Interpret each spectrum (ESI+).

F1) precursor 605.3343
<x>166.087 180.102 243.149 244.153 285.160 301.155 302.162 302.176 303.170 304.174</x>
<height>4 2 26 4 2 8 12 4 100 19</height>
<label>"C9H12NO2+" "" "C15H19N2O+" "" "" "C17H21N2O3+" "C17H22N2O3+•" "C18H24NO3+" "C17H23N2O3+" ""</label>
ID: Best ion formula, uncertain: C34H45N4O6+. This ion alone may not settle the call. Observed at 4.0 min.

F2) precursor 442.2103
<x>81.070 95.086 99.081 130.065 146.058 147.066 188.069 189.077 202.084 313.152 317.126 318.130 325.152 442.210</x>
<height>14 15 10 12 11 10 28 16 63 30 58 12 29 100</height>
<label>"C6H9+" "C7H11+" "C6H11O+" "C9H8N+" "C7H9NNaO+" "" "C9H11NNaO2+" "C9H12NNaO2+•" "C10H13NNaO2+" "C16H22N2NaO3+ (C9H7N lost)" "C18H18N2NaO2+ (C7H11NO lost)" "" "C17H22N2NaO3+ (C8H7N lost)" "C25H29N3NaO3+ (precursor)"</label>
ID: Ion C25H29N3NaO3+, likely [M+Na]+ of C25H29N3O3; structure open. Observed at 4.2 min.

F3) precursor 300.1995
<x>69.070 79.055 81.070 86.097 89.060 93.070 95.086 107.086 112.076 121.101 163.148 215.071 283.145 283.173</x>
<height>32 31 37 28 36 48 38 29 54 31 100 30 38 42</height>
<label>"C5H9+" "C6H7+" "C6H9+" "C5H12N+" "" "C7H9+" "C7H11+" "C8H11+ (C8H19NO2S lost)" "C6H10NO+ (C10H20OS lost)" "C9H13+ (C7H17NO2S lost)" "C12H19+ (C4H11NO2S lost)" "" "" "C16H27O2S+ (NH3 lost)"</label>
ID: Best ion formula, uncertain: C16H30NO2S+. A better scan would help confirm this. Observed at 4.2 min.

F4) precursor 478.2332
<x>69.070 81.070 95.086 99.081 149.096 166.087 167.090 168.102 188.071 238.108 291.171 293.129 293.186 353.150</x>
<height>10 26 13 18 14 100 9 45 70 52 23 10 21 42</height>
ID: Ranked ion formulas (unconfirmed): C27H32N3O5+ (score 0.08, explains 100%). Small ions: 149.096 C10H13O+, 99.081 C6H11O+, 95.086 C7H11+, 81.070 C6H9+, 69.070 C5H9+. Observed at 4.2 min.

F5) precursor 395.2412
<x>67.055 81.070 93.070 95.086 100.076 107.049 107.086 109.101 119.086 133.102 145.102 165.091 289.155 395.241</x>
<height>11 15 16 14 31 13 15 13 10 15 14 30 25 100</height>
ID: Small ions: 145.102 C11H13+, 133.102 C10H13+, 119.086 C9H11+, 109.101 C8H13+, 107.086 C8H11+, 107.049 C7H7O+, 100.076 C5H10NO+, 95.086 C7H11+, 93.070 C7H9+, 81.070 C6H9+, 67.055 C5H7+. Observed at 4.2 min.

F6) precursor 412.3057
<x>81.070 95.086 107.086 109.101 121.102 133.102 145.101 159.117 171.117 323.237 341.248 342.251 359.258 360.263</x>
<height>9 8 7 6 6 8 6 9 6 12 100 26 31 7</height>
<label>"C6H9+" "C7H11+" "C8H11+" "C8H13+" "C9H13+" "C10H13+" "C11H13+" "C12H15+" "C13H15+" "C23H31O+ (H11NO4 lost)" "C23H33O2+ (H9NO3 lost)" "" "C23H35O3+ (2 H2O + NH3 lost)" ""</label>
ID: [M+NH4]+ of C23H38O5; best candidate, uncertain: Norcholic acid, CC(CC(=O)O)C1CCC2C3C(O)CC4CC(O)CCC4(C)C3CC(O)C12C. Class: Steroids and steroid derivatives. Observed at 4.0 min.
Ranked candidates for C23H38O5 [M+NH4]+: Norcholic acid, CC(CC(=O)O)C1CCC2C3C(O)CC4CC(O)CCC4(C)C3CC(O)C12C (52%); CC(CCC(=O)O)C1CCC2C1C(O)CC1C2C(O)CC2CC(O)CCC21C (8%); CC(CCC(=O)O)C1CCC2C3C(O)CC4CC(O)CCC4C3CC(O)C12C (5%); Noravicholic acid, CC(CC(=O)O)C1C(O)CC2C3C(O)CC4CC(O)CCC4(C)C3CCC21C (4%); CC(CCC(=O)O)C1C(O)CC2C1CCC1C2C(O)CC2CC(O)CCC21C (4%); none of these (27%)

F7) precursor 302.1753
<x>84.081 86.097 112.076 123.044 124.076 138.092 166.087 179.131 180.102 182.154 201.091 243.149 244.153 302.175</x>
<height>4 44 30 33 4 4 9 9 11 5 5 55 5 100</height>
<label>"C5H10N+" "C5H12N+" "C6H10NO+ (C12H14O2 lost)" "C7H7O2+ (C11H17NO lost)" "C7H10NO+ (C11H14O2 lost)" "C8H12NO+ (C10H12O2 lost)" "C9H12NO2+ (C9H12O lost)" "C11H17NO+•" "C10H14NO2+ (C8H10O lost)" "C11H20NO+ (C7H4O2 lost)" "C13H13O2+ (C5H11NO lost)" "" "" "C18H24NO3+ (precursor)"</label>
ID: Ion C18H24NO3+, likely [M+H]+ of C18H23NO3; structure open. Observed at 4.0 min.
Ranked candidates for C18H23NO3 [M+H]+: O=C(C=CC=CCCc1ccc(O)c(O)c1)N1CCCCC1 (in silico) (17%); none of these (83%)

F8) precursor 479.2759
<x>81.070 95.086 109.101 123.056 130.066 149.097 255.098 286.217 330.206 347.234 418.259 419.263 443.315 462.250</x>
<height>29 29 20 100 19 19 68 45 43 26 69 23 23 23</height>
<label>"C6H9+" "C7H11+" "C8H13+" "C6H7N2O+" "C9H8N+" "C10H13O+" "C11H15N2O5+" "C19H28NO+ (C6H11NO6 lost)" "C20H28NO3+ (C5H11NO4 lost)" "C20H31N2O3+ (C5H8O4 lost)" "C24H36NO5+ (CH3NO2 lost)" "" "" "C25H36NO7+ (NH3 lost)"</label>
ID: Best ion formula, uncertain: C25H39N2O7+. Observed at 4.1 min.

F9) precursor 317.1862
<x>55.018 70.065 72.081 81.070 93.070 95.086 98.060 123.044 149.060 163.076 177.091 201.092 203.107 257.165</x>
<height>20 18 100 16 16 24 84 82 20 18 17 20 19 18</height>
<label>"C3H3O+" "C4H8N+" "C4H10N+" "C6H9+" "C7H9+" "C7H11+" "C5H8NO+" "C7H7O2+ (C11H18N2O lost)" "C9H9O2+ (C9H16N2O lost)" "C10H11O2+ (C8H14N2O lost)" "C11H13O2+ (C7H12N2O lost)" "C13H13O2+ (C5H12N2O lost)" "C13H15O2+ (C5H10N2O lost)" "C16H21N2O+ (C2H4O2 lost)"</label>
ID: Ion C18H25N2O3+, likely [M+H]+ of C18H24N2O3; structure open. Observed at 4.2 min.

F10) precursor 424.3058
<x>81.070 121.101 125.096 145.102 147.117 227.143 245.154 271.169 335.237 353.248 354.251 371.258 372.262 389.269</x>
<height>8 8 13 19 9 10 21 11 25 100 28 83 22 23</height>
<label>"C6H9+" "C9H13+" "C8H13O+" "C11H13+" "C11H15+" "C16H19O+ (C8H23NO4 lost)" "" "" "C24H31O+ (H11NO4 lost)" "C24H33O2+ (H9NO3 lost)" "" "C24H35O3+ (2 H2O + NH3 lost)" "" "C24H37O4+ (H2O + NH3 lost)"</label>
ID: [M+NH4]+ of C24H38O5; probably CC(CCC(=O)O)C1CCC2C3C(=O)C(O)C4CC(O)CCC4(C)C3CCC12C or a near isomer. Class: Steroids and steroid derivatives. Observed at 4.2 min.
Ranked candidates for C24H38O5 [M+NH4]+: CC(CCC(=O)O)C1CCC2C3C(=O)C(O)C4CC(O)CCC4(C)C3CCC12C (14%); none of these (86%)

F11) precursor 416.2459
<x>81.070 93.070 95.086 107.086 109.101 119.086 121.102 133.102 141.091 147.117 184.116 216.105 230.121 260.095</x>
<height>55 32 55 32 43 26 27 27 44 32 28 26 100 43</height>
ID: Ranked ion formulas (unconfirmed): C21H38NO5S+ (score 0.64, explains 100%). The first would be C21H37NO5S as [M+H]+. Under C21H38NO5S+: assigned ions: 260.095 C11H18NO4S+, 230.121 C11H20NO2S+, 216.105 C10H18NO2S+, 184.116 C10H18NS+, 147.117 C11H15+, 141.091 C8H13O2+, 133.102 C10H13+, 121.102 C9H13+, 119.086 C9H11+, 109.101 C8H13+, 107.086 C8H11+, 95.086 C7H11+, 93.070 C7H9+, 81.070 C6H9+. Observed at 4.1 min.

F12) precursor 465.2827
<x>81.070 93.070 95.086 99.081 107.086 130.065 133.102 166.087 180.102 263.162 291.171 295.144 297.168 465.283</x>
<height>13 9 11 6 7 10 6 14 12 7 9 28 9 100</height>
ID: Small ions: 133.102 C10H13+, 130.065 C9H8N+, 107.086 C8H11+, 99.081 C6H11O+, 95.086 C7H11+, 93.070 C7H9+, 81.070 C6H9+. Commonly read as 130.065 (indole methylene), though other structures fit. Observed at 4.2 min.

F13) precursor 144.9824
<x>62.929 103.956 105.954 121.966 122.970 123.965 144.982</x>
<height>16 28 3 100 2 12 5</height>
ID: Likely inorganic or metal-containing ion. Observed at 4.2 min.

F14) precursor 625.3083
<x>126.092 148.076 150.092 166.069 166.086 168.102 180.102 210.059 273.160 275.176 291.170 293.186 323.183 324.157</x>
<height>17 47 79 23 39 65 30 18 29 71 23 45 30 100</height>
<label>"C7H12NO+" "C9H10NO+" "C9H12NO+" "C9H12NS+" "C9H12NO2+" "C9H14NO2+" "C10H14NO2+" "C10H12NO2S+" "C16H21N2O2+" "C16H23N2O2+" "C16H23N2O3+" "C16H25N2O3+" "C22H27S+" "C17H24O6+•"</label>
ID: Ion C33H45N4O6S+, likely [M+H]+ of C33H44N4O6S; structure open. Class: Tetrapyrroles and derivatives. Observed at 4.0 min.

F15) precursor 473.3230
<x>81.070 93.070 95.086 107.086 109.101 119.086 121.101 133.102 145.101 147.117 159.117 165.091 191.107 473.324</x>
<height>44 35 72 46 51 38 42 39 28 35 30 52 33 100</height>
<label>"C6H9+" "C7H9+" "C7H11+" "C8H11+" "C8H13+" "C9H11+" "C9H13+" "C10H13+" "C11H13+" "C11H15+" "C12H15+" "C10H13O2+" "C12H15O2+" "C27H46NaO5+ (precursor)"</label>
ID: Ion C27H46NaO5+, likely [M+Na]+ of C27H46O5; structure open. Class: Steroids and steroid derivatives. This ion alone may not settle the call. Observed at 4.1 min.

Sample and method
Sample origin: Homo sapiens
Instrument: Q Exactive
Study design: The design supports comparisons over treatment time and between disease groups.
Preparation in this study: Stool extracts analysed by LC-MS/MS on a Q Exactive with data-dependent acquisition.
Clinical group: ulcerative colitis
Time: week 2
Material: feces
Project: Untargeted Metabolomics Samples UCSD
MassIVE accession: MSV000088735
